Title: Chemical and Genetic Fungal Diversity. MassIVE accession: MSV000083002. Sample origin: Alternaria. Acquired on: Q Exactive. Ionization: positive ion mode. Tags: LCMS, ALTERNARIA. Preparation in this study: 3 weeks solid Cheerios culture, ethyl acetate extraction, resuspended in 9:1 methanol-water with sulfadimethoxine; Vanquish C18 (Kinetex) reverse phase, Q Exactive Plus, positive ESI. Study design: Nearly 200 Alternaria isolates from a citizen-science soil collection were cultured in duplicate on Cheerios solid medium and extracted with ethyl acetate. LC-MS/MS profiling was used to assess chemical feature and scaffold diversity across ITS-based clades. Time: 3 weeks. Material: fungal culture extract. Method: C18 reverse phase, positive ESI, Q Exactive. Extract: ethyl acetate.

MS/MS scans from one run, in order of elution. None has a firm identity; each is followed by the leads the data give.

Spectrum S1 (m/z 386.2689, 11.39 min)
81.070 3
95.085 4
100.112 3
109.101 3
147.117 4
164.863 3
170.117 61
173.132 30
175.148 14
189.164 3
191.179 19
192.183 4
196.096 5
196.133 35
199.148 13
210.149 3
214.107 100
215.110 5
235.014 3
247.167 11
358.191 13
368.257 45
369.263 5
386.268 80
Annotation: Ion C24H36NO3+, likely [M+H]+ of C24H35NO3; structure open.
Annotated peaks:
- m/z 386.268 precursor
- m/z 368.257 C24H34NO2+ (loss of H2O)
- m/z 199.148 C15H19+
- m/z 196.133 C11H18NO2+
- m/z 196.096 C10H14NO3+
- m/z 191.179 C14H23+
- m/z 175.148 C13H19+
- m/z 173.132 C13H17+
- m/z 170.117 C9H16NO2+
- m/z 147.117 C11H15+
- m/z 95.085 C7H11+

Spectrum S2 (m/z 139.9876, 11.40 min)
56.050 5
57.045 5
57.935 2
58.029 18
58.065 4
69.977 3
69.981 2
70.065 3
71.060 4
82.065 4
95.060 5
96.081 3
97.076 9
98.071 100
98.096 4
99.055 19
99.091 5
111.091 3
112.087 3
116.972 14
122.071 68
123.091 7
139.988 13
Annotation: Unknown.

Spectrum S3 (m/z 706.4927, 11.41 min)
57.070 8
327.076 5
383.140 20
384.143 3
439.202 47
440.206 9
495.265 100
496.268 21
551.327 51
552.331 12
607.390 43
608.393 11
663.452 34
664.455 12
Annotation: Low-mass fragments fit 57.070 C4H9+. Formula candidates: C46H64N3O3+, score 0.33.

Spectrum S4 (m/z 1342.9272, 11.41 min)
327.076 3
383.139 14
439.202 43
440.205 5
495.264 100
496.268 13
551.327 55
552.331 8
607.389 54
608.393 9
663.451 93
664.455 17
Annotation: Best ion formula, uncertain: C84H130NO8P2+. This ion alone may not settle the call. Some main peaks are unassigned, so the spectrum may be mixed.

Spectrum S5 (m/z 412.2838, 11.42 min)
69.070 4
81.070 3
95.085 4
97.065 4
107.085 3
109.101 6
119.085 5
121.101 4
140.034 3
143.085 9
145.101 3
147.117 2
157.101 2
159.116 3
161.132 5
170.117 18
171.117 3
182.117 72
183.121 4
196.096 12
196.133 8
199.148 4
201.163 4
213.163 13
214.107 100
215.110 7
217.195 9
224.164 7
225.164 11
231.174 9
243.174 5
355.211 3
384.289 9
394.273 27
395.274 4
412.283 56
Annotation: The ion is C26H38NO3+. Likely class: Prenol lipids.
Annotated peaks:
- m/z 412.283 precursor
- m/z 394.273 C26H36NO2+ (loss of H2O)
- m/z 384.289 C25H38NO2+ (loss of CO)
- m/z 243.174 C17H23O+
- m/z 231.174 C16H23O+
- m/z 225.164 C17H21+
- m/z 224.164 C13H22NO2+
- m/z 217.195 C16H25+
- m/z 213.163 C16H21+
- m/z 201.163 C15H21+
- m/z 199.148 C15H19+
- m/z 196.133 C11H18NO2+
- m/z 196.096 C10H14NO3+
- m/z 182.117 C10H16NO2+
- m/z 170.117 C9H16NO2+
- m/z 161.132 C12H17+
- m/z 143.085 C11H11+
- m/z 119.085 C9H11+
- m/z 109.101 C8H13+
- m/z 97.065 C6H9O+
- m/z 95.085 C7H11+

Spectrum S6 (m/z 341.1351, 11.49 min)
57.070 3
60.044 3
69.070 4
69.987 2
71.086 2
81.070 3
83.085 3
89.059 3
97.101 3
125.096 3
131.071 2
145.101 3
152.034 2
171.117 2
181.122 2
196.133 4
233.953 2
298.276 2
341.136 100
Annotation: Best ion formula, uncertain: C18H22NaO5+.
Annotated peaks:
- m/z 341.136 precursor
- m/z 181.122 C11H17O2+
- m/z 171.117 C13H15+
- m/z 145.101 C11H13+
- m/z 131.071 C6H11O3+
- m/z 125.096 C8H13O+
- m/z 97.101 C7H13+
- m/z 83.085 C6H11+
- m/z 81.070 C6H9+
- m/z 71.086 C5H11+
- m/z 69.070 C5H9+
- m/z 57.070 C4H9+

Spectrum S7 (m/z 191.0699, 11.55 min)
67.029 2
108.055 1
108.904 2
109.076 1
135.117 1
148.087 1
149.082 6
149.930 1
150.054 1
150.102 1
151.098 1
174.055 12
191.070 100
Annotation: Best ion formula, uncertain: C11H11O3+. This ion alone may not settle the call.

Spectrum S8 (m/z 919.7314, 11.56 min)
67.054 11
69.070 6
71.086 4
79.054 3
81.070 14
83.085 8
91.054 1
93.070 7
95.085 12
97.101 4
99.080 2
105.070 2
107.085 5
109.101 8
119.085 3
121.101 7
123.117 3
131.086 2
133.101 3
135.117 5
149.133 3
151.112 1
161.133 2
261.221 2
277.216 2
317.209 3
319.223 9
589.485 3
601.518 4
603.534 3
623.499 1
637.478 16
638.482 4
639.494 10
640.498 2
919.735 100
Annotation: Ion C57H100NaO7+, likely [M+Na]+ of C57H100O7; structure open.
Annotated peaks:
- m/z 919.735 precursor
- m/z 639.494 C39H68NaO5+
- m/z 637.478 C39H66NaO5+
- m/z 623.499 C39H68NaO4+
- m/z 603.534 C39H71O4+
- m/z 319.223 C18H32NaO3+
- m/z 317.209 C18H30NaO3+
- m/z 277.216 C18H29O2+
- m/z 261.221 C18H29O+
- m/z 161.133 C12H17+
- m/z 151.112 C10H15O+
- m/z 149.133 C11H17+
- m/z 135.117 C10H15+
- m/z 133.101 C10H13+
- m/z 131.086 C10H11+
- m/z 123.117 C9H15+
- m/z 121.101 C9H13+
- m/z 119.085 C9H11+
- m/z 109.101 C8H13+
- m/z 107.085 C8H11+
- m/z 105.070 C8H9+
- m/z 99.080 C6H11O+
- m/z 97.101 C7H13+
- m/z 95.085 C7H11+
- m/z 93.070 C7H9+
- m/z 91.054 C7H7+
- m/z 83.085 C6H11+
- m/z 81.070 C6H9+
- m/z 79.054 C6H7+
- m/z 71.086 C5H11+
- m/z 69.070 C5H9+
- m/z 67.054 C5H7+

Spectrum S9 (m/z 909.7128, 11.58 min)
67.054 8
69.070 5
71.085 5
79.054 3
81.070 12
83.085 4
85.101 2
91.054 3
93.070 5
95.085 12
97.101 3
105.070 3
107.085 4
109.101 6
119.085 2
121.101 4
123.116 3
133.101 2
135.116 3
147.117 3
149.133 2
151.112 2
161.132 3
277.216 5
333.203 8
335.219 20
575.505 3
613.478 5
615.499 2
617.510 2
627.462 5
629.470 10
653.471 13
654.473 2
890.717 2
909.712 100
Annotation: Best ion formula, uncertain: C55H98NaO8+.
Annotated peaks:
- m/z 909.712 precursor
- m/z 627.462 C39H63O6+
- m/z 617.510 C37H70NaO5+
- m/z 615.499 C39H67O5+
- m/z 613.478 C37H66NaO5+
- m/z 335.219 C18H32NaO4+
- m/z 333.203 C18H30NaO4+
- m/z 277.216 C18H29O2+
- m/z 161.132 C12H17+
- m/z 151.112 C10H15O+
- m/z 149.133 C11H17+
- m/z 147.117 C11H15+
- m/z 135.116 C10H15+
- m/z 133.101 C10H13+
- m/z 123.116 C9H15+
- m/z 121.101 C9H13+
- m/z 119.085 C9H11+
- m/z 109.101 C8H13+
- m/z 107.085 C8H11+
- m/z 105.070 C8H9+
- m/z 97.101 C7H13+
- m/z 95.085 C7H11+
- m/z 93.070 C7H9+
- m/z 91.054 C7H7+
- m/z 85.101 C6H13+
- m/z 83.085 C6H11+
- m/z 81.070 C6H9+
- m/z 79.054 C6H7+
- m/z 71.085 C5H11+
- m/z 69.070 C5H9+
- m/z 67.054 C5H7+

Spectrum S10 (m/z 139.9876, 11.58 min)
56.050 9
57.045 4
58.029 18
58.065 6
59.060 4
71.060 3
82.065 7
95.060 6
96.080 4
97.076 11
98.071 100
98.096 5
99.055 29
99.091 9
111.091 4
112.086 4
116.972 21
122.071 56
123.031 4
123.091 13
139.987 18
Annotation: No annotation.

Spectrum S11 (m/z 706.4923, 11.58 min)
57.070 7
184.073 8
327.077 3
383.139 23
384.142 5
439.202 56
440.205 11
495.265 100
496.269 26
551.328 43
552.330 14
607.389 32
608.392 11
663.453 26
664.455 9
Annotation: Low-mass fragments fit 57.070 C4H9+. Formula candidates: C46H64N3O3+, score 0.19.

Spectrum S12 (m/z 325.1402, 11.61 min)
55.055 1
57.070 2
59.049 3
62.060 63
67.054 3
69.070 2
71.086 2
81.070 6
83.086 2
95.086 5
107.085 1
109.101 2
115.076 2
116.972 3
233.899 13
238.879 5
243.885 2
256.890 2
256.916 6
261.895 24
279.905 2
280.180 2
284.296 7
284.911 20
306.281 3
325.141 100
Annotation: Low-mass fragments fit 95.086 C7H11+, 81.070 C6H9+, 62.060 C2H8NO+.

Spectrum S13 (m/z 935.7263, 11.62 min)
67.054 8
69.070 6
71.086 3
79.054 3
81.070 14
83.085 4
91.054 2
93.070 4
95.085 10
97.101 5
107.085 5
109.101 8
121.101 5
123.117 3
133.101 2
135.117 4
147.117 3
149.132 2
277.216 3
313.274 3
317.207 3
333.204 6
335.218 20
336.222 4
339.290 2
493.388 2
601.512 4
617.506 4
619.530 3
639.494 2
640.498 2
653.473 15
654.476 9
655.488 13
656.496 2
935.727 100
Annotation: Best ion formula, uncertain: C57H100NaO8+.
Annotated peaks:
- m/z 935.727 precursor
- m/z 655.488 C39H68NaO6+
- m/z 653.473 C39H66NaO6+
- m/z 639.494 C39H68NaO5+
- m/z 619.530 C39H71O5+
- m/z 493.388 C30H53O5+
- m/z 335.218 C18H32NaO4+
- m/z 333.204 C18H30NaO4+
- m/z 317.207 C18H30NaO3+
- m/z 313.274 C19H37O3+
- m/z 277.216 C18H29O2+
- m/z 149.132 C11H17+
- m/z 147.117 C11H15+
- m/z 135.117 C10H15+
- m/z 133.101 C10H13+
- m/z 123.117 C9H15+
- m/z 121.101 C9H13+
- m/z 109.101 C8H13+
- m/z 107.085 C8H11+
- m/z 97.101 C7H13+
- m/z 95.085 C7H11+
- m/z 93.070 C7H9+
- m/z 91.054 C7H7+
- m/z 83.085 C6H11+
- m/z 81.070 C6H9+
- m/z 79.054 C6H7+
- m/z 71.086 C5H11+
- m/z 69.070 C5H9+
- m/z 67.054 C5H7+

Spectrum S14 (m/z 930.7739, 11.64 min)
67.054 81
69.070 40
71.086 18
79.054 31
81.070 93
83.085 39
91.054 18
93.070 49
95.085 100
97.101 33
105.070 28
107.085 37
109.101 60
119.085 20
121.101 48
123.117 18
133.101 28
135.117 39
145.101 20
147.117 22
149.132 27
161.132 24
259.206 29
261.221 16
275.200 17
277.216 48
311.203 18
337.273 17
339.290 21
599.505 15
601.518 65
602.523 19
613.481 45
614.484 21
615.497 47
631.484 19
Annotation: Ion C57H104NO8+, likely [M+NH4]+ of C57H100O8; structure open.
Annotated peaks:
- m/z 615.497 C39H67O5+
- m/z 613.481 C39H65O5+
- m/z 601.518 C39H69O4+
- m/z 337.273 C21H37O3+
- m/z 277.216 C18H29O2+
- m/z 275.200 C18H27O2+
- m/z 261.221 C18H29O+
- m/z 259.206 C18H27O+
- m/z 161.132 C12H17+
- m/z 149.132 C11H17+
- m/z 147.117 C11H15+
- m/z 145.101 C11H13+
- m/z 135.117 C10H15+
- m/z 133.101 C10H13+
- m/z 123.117 C9H15+
- m/z 121.101 C9H13+
- m/z 119.085 C9H11+
- m/z 109.101 C8H13+
- m/z 107.085 C8H11+
- m/z 105.070 C8H9+
- m/z 97.101 C7H13+
- m/z 95.085 C7H11+
- m/z 93.070 C7H9+
- m/z 91.054 C7H7+
- m/z 83.085 C6H11+
- m/z 81.070 C6H9+
- m/z 79.054 C6H7+
- m/z 71.086 C5H11+
- m/z 69.070 C5H9+
- m/z 67.054 C5H7+

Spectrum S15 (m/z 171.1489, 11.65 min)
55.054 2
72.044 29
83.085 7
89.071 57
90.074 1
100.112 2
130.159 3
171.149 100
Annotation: Tentatively 3-Cyclohexyl-1,1-dimethylurea, CN(C)C(=O)NC1CCCCC1 (C9H18N2O, [M+H]+).
Possible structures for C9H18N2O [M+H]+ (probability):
- 53% 3-Cyclohexyl-1,1-dimethylurea, CN(C)C(=O)NC1CCCCC1
- 47% not listed
Annotated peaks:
- m/z 171.149 precursor
- m/z 100.112 C6H14N+ (loss of C3H5NO)
- m/z 89.071 C3H9N2O+ (loss of C6H10)
- m/z 83.085 C6H11+ (loss of C3H8N2O)
- m/z 72.044 C3H6NO+ (loss of C6H13N)
